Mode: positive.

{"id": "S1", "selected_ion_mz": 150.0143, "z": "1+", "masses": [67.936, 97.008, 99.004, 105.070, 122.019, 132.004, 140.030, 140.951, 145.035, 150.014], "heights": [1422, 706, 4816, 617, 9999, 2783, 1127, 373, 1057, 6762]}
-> Losses from the precursor: H2O to 132.004, CO to 122.019. Observed at 242 s.

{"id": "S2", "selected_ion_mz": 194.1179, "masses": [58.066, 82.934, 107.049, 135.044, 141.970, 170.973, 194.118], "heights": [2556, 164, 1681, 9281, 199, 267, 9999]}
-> Tentatively (4-carboxyphenyl)methyl-trimethylazanium, C[N+](C)(C)Cc1ccc(C(=O)O)cc1 or a related isomer (C11H16NO2, [M]+). Observed at 239 s.
Candidates for C11H16NO2 [M]+, with the chance of each: (4-carboxyphenyl)methyl-trimethylazanium, C[N+](C)(C)Cc1ccc(C(=O)O)cc1, p=48%; (3-carboxyphenyl)methyl-trimethylazanium, C[N+](C)(C)Cc1cccc(C(=O)O)c1, p=6%; other, p=46%
Peak formulas, by exact mass: 194.118 precursor; 135.044 C8H7O2+ (loss of C3H9N); 107.049 C7H7O+ (loss of C4H9NO); 58.066 C3H8N+

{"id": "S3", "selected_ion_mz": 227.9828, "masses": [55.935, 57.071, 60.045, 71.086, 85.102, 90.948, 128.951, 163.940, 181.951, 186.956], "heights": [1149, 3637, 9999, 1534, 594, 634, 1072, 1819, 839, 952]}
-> By mass alone: 60.045 C2H6NO+. Observed at 35 s.

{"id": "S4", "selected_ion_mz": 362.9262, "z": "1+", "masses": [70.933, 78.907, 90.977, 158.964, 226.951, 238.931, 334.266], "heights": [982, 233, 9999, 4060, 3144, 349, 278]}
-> Reads as inorganic or metal-containing ion. Observed at 656 s.

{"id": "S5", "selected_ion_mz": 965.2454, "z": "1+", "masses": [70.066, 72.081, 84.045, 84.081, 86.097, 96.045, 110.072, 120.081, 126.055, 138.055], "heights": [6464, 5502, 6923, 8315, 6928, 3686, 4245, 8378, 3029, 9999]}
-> By mass alone: 120.081 C8H10N+, 110.072 C5H8N3+, 96.045 C5H6NO+, 86.097 C5H12N+, 84.081 C5H10N+, 84.045 C4H6NO+, 72.081 C4H10N+, 70.066 C4H8N+. Observed at 312 s.

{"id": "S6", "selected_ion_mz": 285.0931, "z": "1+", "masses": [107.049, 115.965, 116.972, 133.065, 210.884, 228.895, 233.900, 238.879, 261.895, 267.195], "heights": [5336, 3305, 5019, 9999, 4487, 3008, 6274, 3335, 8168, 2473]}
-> By mass alone: 107.049 C7H7O+. Observed at 350 s.

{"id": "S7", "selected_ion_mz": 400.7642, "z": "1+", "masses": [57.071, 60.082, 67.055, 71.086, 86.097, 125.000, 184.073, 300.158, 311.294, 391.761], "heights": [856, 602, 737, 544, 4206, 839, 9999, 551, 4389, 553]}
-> By mass alone: 86.097 C5H12N+, 71.086 C5H11+, 67.055 C5H7+, 60.082 C3H10N+, 57.071 C4H9+. Observed at 442 s.

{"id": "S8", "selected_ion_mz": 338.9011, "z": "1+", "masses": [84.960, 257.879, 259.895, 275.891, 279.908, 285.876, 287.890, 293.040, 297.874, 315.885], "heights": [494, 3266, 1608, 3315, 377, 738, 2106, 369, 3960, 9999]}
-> Reads as inorganic or metal-containing ion. Observed at 101 s.

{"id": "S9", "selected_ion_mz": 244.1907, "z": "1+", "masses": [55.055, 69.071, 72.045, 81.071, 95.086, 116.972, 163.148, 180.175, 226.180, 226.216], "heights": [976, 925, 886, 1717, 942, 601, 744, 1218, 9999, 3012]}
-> Ion C13H26NO3+, likely [M+H]+ of C13H25NO3; structure open. Observed at 418 s.
Candidates for C13H25NO3 [M+H]+, with the chance of each: CN(C)C(=O)CCCCCCCCCC(=O)O (in silico), p=9%; N-Undecanoylglycine, CCCCCCCCCCC(=O)NCC(=O)O, p=4%; 12-formamidododecanoic acid, O=CNCCCCCCCCCCCC(=O)O, p=4%; 12-(methylamino)-12-oxododecanoic acid, CNC(=O)CCCCCCCCCCC(=O)O, p=3%; other, p=80%
Peak formulas, by exact mass: 226.180 C13H24NO2+ (loss of H2O); 180.175 C12H22N+ (loss of CH2O2 + H2O); 163.148 C12H19+ (loss of CH7NO3); 95.086 C7H11+; 81.071 C6H9+; 72.045 C3H6NO+; 69.071 C5H9+; 55.055 C4H7+

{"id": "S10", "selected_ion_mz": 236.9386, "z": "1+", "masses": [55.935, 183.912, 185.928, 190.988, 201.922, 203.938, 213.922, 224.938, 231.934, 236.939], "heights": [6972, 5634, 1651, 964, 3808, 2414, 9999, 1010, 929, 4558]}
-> Reads as inorganic or metal-containing ion. Observed at 415 s.

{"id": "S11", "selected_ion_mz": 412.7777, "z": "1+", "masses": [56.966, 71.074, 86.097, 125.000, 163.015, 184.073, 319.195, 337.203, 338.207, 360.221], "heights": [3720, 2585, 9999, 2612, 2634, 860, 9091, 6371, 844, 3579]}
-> By mass alone: 86.097 C5H12N+. Observed at 402 s.

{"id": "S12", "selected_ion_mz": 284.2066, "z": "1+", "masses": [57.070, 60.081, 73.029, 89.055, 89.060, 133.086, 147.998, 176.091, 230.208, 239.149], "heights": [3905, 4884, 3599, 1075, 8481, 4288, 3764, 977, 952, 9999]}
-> Ion formula C12H30NO6+; adduct and structure open. Likely class: Organooxygen compounds. This scan alone may not settle the call. Observed at 656 s.
Peak formulas, by exact mass: 133.086 C6H13O3+; 89.060 C4H9O2+; 73.029 C3H5O2+; 57.070 C4H9+

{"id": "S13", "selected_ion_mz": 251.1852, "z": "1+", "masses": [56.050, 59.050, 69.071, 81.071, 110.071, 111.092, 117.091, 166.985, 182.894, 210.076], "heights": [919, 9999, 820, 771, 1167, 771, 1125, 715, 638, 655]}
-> Tentatively Tetrapropylene glycol, CC(O)COC(C)COC(C)COC(C)CO or a related isomer (C12H26O5, [M+H]+). Likely class: Organooxygen compounds. Observed at 687 s.
Candidates for C12H26O5 [M+H]+, with the chance of each: Tetrapropylene glycol, CC(O)COC(C)COC(C)COC(C)CO, p=27%; CC(O)COCC(C)OC(C)COCC(C)O, p=5%; 1-[2-[2-(2-hydroxypropoxy)propoxy]propoxy]propan-2-ol, CC(O)COCC(C)OCC(C)OCC(C)O, p=4%; CC(O)COC(C)COCC(C)OCC(C)O, p=4%; other, p=60%
Peak formulas, by exact mass: 117.091 C6H13O2+; 81.071 C6H9+; 69.071 C5H9+; 59.050 C3H7O+

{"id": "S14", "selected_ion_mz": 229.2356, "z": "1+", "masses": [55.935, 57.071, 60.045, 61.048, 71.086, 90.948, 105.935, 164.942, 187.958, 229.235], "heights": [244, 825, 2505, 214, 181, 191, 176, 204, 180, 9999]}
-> Ion C14H30NO+, likely [M+H]+ of C14H29NO; structure open. The selected precursor is its M+1 isotope peak. Observed at 294 s.

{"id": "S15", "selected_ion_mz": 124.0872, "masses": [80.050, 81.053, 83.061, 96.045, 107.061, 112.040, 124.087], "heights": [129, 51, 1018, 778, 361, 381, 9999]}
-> Ion formula C6H10N3+; adduct and structure open. This scan alone may not settle the call. Observed at 275 s.
Peak formulas, by exact mass: 124.087 precursor; 107.061 C6H7N2+ (loss of NH3); 83.061 C4H7N2+ (loss of C2H3N); 80.050 C5H6N+ (loss of CH4N2)

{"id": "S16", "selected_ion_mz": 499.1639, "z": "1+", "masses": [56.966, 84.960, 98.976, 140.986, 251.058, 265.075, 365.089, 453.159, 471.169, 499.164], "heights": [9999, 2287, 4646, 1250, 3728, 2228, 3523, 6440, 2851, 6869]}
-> Losses from the precursor: CO to 471.169, CH2O2 to 453.159. Observed at 378 s.

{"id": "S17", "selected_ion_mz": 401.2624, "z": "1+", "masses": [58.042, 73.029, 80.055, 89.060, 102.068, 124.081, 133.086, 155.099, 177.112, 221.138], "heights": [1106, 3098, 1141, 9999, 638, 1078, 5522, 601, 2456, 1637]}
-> By mass alone: 89.060 C4H9O2+, 73.029 C3H5O2+. Observed at 230 s.

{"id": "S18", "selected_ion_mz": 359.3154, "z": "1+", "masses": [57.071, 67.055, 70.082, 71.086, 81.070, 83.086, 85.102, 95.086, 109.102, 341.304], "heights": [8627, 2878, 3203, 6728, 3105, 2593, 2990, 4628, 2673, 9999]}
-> Probably MG 18:0, C21H42O4, as [M+H]+. Observed at 513 s.
Peak formulas, by exact mass: 109.102 C8H13+; 95.086 C7H11+; 85.102 C6H13+; 83.086 C6H11+; 81.070 C6H9+; 71.086 C5H11+; 67.055 C5H7+; 57.071 C4H9+

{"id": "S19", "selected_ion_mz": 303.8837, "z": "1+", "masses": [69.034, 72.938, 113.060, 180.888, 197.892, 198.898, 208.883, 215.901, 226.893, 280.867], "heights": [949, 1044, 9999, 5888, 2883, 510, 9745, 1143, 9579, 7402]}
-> Reads as inorganic or metal-containing ion. Observed at 94 s.

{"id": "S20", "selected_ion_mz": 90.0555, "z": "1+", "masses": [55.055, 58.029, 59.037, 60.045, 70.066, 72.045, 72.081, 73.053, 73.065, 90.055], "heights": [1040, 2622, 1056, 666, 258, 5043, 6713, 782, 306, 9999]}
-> Tentative composition C3H8NO2+. Observed at 625 s.
Candidates for C3H7NO2 [M+H]+, with the chance of each: Lactamide, CC(O)C(N)=O, p=12%; other, p=88%
Peak formulas, by exact mass: 90.055 precursor; 72.045 C3H6NO+ (loss of H2O); 60.045 C2H6NO+ (loss of CH2O); 58.029 C2H4NO+ (loss of CH4O)

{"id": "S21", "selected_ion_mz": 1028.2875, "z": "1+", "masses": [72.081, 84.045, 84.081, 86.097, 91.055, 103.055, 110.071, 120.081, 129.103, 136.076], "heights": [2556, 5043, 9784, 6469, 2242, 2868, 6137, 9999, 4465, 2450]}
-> By mass alone: 129.103 C6H13N2O+, 120.081 C8H10N+, 110.071 C5H8N3+, 103.055 C8H7+, 91.055 C7H7+, 86.097 C5H12N+, 84.081 C5H10N+, 84.045 C4H6NO+, 72.081 C4H10N+. Observed at 280 s.

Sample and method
Instrument: Q Exactive
Sample: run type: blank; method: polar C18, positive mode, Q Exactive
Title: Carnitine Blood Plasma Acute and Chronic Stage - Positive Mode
